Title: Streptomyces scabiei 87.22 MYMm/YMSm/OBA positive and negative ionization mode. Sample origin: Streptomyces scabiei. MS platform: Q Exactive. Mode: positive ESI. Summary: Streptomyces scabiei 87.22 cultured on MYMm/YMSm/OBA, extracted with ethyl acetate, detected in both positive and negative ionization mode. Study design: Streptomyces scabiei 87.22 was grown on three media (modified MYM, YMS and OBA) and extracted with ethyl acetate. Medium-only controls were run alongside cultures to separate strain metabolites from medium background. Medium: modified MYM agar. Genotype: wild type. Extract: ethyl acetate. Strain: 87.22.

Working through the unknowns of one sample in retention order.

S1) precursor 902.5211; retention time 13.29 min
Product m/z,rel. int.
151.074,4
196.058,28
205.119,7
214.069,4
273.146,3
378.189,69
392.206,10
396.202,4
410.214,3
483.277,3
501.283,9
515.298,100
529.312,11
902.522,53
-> C47H77NNaO14+; most likely C47H77NO14 as [M+Na]+. No structure assigned. Estimated probability 0.74.
Fragment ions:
  m/z 151.074 C7H12NaO2+
  m/z 196.058 C7H11NNaO4+
  m/z 214.069 C7H13NNaO5+
  m/z 378.189 C18H29NNaO6+
  m/z 392.206 C19H31NNaO6+
  m/z 396.202 C20H30NO7+
  m/z 501.283 C27H42NaO7+
  m/z 515.298 C28H44NaO7+
  m/z 902.522 precursor

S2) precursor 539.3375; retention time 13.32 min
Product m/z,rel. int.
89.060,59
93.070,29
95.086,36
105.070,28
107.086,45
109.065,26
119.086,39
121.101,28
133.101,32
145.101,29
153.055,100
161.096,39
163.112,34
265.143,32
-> Small ions: 163.112 C11H15O+, 153.055 C8H9O3+, 145.101 C11H13+, 133.101 C10H13+, 121.101 C9H13+, 119.086 C9H11+, 109.065 C7H9O+, 107.086 C8H11+, 105.070 C8H9+, 93.070 C7H9+, 89.060 C4H9O2+. No confident formula. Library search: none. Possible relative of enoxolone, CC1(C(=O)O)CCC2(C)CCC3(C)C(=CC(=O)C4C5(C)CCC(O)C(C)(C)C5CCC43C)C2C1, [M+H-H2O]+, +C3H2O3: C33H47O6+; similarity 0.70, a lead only.

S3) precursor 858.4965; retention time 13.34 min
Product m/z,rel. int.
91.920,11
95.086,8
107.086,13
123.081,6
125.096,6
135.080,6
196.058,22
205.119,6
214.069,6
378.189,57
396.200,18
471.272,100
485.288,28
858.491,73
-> Small ions: 135.080 C9H11O+, 125.096 C8H13O+, 123.081 C8H11O+, 107.086 C8H11+, 95.086 C7H11+. No confident formula. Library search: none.

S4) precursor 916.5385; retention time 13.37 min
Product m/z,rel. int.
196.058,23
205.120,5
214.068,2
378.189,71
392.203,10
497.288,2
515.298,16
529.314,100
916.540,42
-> Best ion formula, uncertain: C48H79NNaO14+. Estimated probability 0.65.
Fragment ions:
  m/z 196.058 C7H11NNaO4+
  m/z 205.120 C11H18NaO2+
  m/z 378.189 C18H29NNaO6+
  m/z 515.298 C28H44NaO7+
  m/z 529.314 C29H46NaO7+
  m/z 916.540 precursor

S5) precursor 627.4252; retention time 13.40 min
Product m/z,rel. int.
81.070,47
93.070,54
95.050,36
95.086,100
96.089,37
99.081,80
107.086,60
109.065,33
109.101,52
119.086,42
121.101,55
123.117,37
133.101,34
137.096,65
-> Candidate ion formulas, none certain: C38H59O7+ (87% of fragment height). If right, neutral C38H58O7, [M+H]+. Assuming C38H59O7+: fragments: 137.096 C9H13O+, 133.101 C10H13+, 123.117 C9H15+, 121.101 C9H13+, 119.086 C9H11+, 109.101 C8H13+, 109.065 C7H9O+, 107.086 C8H11+, 99.081 C6H11O+, 95.086 C7H11+, 95.050 C6H7O+, 93.070 C7H9+, 81.070 C6H9+. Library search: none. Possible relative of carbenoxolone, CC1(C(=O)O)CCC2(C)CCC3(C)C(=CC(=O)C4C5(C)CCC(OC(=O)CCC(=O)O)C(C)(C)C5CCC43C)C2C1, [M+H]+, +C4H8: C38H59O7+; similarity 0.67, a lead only.

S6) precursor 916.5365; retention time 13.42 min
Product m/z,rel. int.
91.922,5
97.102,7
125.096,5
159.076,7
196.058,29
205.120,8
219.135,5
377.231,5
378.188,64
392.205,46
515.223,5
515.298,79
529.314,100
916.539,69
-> Best ion formula, uncertain: C48H79NNaO14+. Estimated probability 0.65.
Fragment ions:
  m/z 97.102 C7H13+
  m/z 125.096 C8H13O+
  m/z 196.058 C7H11NNaO4+
  m/z 205.120 C11H18NaO2+
  m/z 377.231 C20H34NaO5+
  m/z 378.188 C18H29NNaO6+
  m/z 392.205 C19H31NNaO6+
  m/z 515.298 C28H44NaO7+
  m/z 529.314 C29H46NaO7+
  m/z 916.539 precursor

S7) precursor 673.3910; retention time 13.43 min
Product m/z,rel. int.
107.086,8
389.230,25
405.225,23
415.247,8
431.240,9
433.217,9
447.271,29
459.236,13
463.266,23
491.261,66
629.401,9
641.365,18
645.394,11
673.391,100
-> Losses from the precursor: CH4O to 641.365. Small ions: 107.086 C8H11+. No confident formula. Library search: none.

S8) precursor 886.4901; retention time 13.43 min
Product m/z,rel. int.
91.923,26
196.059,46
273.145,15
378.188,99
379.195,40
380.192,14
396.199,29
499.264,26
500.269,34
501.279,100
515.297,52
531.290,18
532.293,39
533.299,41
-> Best ion formula, uncertain: C46H73NNaO14+. Estimated probability 0.70.
Fragment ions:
  m/z 196.059 C7H11NNaO4+
  m/z 378.188 C18H29NNaO6+
  m/z 379.195 C15H32NaO9+
  m/z 396.199 C18H31NNaO7+
  m/z 515.297 C28H44NaO7+
  m/z 533.299 C29H43NO8+•
Ranked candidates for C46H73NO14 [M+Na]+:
  CC=CC1OC(O)(C(C)C(O)C(C)C2OC(=O)C(OC)=CC(C)=CC(C)C(O)C(CC)C(=O)C(C)CC(C)=CC=CC2OC)CC(OC2CC(O)C(OC(N)=O)C(C)O2)C1C (in silico) 0.15
  none of these 0.85

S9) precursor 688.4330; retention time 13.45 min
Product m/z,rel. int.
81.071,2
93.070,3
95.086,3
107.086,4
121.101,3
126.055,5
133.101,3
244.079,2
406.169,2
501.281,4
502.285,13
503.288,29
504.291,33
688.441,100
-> Small ions: 133.101 C10H13+, 126.055 C6H8NO2+, 121.101 C9H13+, 107.086 C8H11+, 95.086 C7H11+, 93.070 C7H9+. No confident formula. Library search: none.

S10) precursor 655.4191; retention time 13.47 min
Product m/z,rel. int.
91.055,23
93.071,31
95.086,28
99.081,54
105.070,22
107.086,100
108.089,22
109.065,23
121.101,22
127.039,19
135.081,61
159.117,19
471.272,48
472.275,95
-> Best ion formula, uncertain: C37H60NaO8+. A better scan would help confirm this. Estimated probability 0.71.
Fragment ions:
  m/z 91.055 C7H7+
  m/z 93.071 C7H9+
  m/z 95.086 C7H11+
  m/z 99.081 C6H11O+
  m/z 105.070 C8H9+
  m/z 107.086 C8H11+
  m/z 109.065 C7H9O+
  m/z 121.101 C9H13+
  m/z 127.039 C6H7O3+
  m/z 135.081 C9H11O+
  m/z 159.117 C12H15+
  m/z 471.272 C26H40NaO6+

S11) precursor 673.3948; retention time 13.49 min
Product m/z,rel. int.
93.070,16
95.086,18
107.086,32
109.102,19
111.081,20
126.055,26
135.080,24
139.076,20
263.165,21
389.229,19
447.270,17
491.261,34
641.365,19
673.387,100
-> Small ions: 139.076 C8H11O2+, 135.080 C9H11O+, 126.055 C6H8NO2+, 111.081 C7H11O+, 109.102 C8H13+, 107.086 C8H11+, 95.086 C7H11+, 93.070 C7H9+. No confident formula. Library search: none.

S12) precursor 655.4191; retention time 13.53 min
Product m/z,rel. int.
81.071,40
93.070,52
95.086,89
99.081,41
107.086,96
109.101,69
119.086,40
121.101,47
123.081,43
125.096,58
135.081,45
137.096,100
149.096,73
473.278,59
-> C37H60NaO8+; most likely C37H60O8 as [M+Na]+. No structure assigned. A better scan would help confirm this. Estimated probability 0.76.
Fragment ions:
  m/z 81.071 C6H9+
  m/z 93.070 C7H9+
  m/z 95.086 C7H11+
  m/z 99.081 C6H11O+
  m/z 107.086 C8H11+
  m/z 109.101 C8H13+
  m/z 119.086 C9H11+
  m/z 121.101 C9H13+
  m/z 123.081 C8H11O+
  m/z 125.096 C8H13O+
  m/z 135.081 C9H11O+
  m/z 137.096 C9H13O+
  m/z 149.096 C10H13O+

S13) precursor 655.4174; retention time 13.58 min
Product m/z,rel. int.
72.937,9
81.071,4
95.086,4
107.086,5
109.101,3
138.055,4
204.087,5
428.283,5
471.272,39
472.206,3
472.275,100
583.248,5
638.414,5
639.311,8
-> C37H60NaO8+; most likely C37H60O8 as [M+Na]+. No structure assigned.

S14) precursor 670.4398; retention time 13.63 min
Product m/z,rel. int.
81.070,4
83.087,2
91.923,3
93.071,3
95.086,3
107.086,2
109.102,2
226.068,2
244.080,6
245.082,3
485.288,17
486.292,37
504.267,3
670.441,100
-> Small ions: 107.086 C8H11+, 95.086 C7H11+, 81.070 C6H9+. No confident formula. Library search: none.

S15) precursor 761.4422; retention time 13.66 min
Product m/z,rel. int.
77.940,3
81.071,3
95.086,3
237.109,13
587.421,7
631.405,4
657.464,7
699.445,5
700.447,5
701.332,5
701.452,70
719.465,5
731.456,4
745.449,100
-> Best ion formula, uncertain: C40H66NaO12+. Another ion of the same compound would help confirm this.

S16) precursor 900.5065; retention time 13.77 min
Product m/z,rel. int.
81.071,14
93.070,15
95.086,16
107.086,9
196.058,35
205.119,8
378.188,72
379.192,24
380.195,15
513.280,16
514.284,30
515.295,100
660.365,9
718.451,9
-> Small ions: 107.086 C8H11+, 95.086 C7H11+. No confident formula. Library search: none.

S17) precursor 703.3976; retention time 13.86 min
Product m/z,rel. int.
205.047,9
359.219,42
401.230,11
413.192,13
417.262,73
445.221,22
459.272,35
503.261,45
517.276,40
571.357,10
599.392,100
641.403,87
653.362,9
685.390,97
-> No confident formula. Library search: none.

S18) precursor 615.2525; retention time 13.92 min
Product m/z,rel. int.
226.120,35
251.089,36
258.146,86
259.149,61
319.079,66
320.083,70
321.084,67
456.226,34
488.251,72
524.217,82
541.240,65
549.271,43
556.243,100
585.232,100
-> No confident formula. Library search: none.

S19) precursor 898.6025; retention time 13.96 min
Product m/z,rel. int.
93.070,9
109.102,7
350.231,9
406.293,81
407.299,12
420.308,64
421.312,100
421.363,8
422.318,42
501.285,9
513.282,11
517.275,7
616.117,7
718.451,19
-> Small ions: 93.070 C7H9+. No confident formula. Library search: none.

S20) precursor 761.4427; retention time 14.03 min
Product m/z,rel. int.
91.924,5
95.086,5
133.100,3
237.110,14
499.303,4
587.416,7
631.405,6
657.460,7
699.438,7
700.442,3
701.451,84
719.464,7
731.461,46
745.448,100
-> Best ion formula, uncertain: C40H66NaO12+. Another ion of the same compound would help confirm this.

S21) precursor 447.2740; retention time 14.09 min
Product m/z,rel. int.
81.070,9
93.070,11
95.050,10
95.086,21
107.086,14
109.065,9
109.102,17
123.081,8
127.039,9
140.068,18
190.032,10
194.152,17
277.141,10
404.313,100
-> Best ion formula, uncertain: C26H39O6+. A better scan would help confirm this. Some main peaks are unassigned, so the spectrum may be mixed.

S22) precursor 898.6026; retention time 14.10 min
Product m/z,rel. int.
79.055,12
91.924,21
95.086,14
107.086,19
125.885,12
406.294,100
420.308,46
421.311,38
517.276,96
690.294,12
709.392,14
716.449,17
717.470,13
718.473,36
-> Small ions: 107.086 C8H11+, 79.055 C6H7+. No confident formula. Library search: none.

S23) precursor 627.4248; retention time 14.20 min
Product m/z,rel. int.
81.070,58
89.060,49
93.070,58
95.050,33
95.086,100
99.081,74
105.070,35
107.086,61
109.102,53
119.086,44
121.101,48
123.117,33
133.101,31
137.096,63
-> Small ions: 137.096 C9H13O+, 133.101 C10H13+, 123.117 C9H15+, 121.101 C9H13+, 119.086 C9H11+, 109.102 C8H13+, 107.086 C8H11+, 105.070 C8H9+, 99.081 C6H11O+, 95.086 C7H11+, 95.050 C6H7O+, 93.070 C7H9+, 89.060 C4H9O2+. No confident formula. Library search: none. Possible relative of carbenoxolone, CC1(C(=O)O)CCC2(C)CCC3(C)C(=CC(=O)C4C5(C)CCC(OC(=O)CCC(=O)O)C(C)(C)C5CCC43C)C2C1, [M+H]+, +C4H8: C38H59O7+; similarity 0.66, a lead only.

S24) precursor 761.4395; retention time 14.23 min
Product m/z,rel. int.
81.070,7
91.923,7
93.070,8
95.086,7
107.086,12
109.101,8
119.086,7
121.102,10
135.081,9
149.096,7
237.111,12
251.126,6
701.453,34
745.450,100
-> Small ions: 149.096 C10H13O+, 135.081 C9H11O+, 121.102 C9H13+, 119.086 C9H11+, 109.101 C8H13+, 107.086 C8H11+, 95.086 C7H11+, 93.070 C7H9+. No confident formula. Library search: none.

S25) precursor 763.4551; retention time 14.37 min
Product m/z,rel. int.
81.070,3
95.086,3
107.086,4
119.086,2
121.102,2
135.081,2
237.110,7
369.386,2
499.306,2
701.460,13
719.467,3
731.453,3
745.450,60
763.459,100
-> Small ions: 107.086 C8H11+, 95.086 C7H11+. No confident formula. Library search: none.

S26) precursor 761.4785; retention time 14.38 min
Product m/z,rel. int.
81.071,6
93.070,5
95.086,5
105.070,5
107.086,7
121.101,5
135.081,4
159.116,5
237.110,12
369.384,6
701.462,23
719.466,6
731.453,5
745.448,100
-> Small ions: 121.101 C9H13+, 107.086 C8H11+, 105.070 C8H9+. No confident formula. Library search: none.

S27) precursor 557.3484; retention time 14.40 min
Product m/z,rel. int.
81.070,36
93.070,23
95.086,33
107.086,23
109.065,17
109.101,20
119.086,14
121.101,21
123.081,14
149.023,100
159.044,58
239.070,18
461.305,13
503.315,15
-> Small ions: 123.081 C8H11O+, 121.101 C9H13+, 119.086 C9H11+, 109.101 C8H13+, 109.065 C7H9O+, 107.086 C8H11+, 95.086 C7H11+, 93.070 C7H9+, 81.070 C6H9+. Candidate ion formulas, none certain: C33H49O7+ (100% of fragment height). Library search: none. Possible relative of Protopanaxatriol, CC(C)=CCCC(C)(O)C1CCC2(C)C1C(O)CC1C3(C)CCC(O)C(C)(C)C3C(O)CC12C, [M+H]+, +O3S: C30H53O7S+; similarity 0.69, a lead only.

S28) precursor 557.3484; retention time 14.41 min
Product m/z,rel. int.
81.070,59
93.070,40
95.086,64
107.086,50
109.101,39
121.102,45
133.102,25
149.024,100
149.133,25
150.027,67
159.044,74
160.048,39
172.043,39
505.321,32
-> Small ions: 149.133 C11H17+, 121.102 C9H13+, 109.101 C8H13+, 107.086 C8H11+, 93.070 C7H9+, 81.070 C6H9+. No confident formula. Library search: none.

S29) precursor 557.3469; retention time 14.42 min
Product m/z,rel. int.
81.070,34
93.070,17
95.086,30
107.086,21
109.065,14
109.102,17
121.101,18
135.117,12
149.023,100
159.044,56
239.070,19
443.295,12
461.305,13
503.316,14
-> Best ion formula, uncertain: C31H50NaO7+. Another ion of the same compound would help confirm this. Estimated probability 0.81.
Fragment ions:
  m/z 81.070 C6H9+
  m/z 93.070 C7H9+
  m/z 95.086 C7H11+
  m/z 107.086 C8H11+
  m/z 109.065 C7H9O+
  m/z 109.102 C8H13+
  m/z 121.101 C9H13+
  m/z 135.117 C10H15+
  m/z 149.023 C8H5O3+
  m/z 159.044 C10H7O2+
  m/z 239.070 C15H11O3+
  m/z 461.305 C31H41O3+ (H9NaO4 lost)
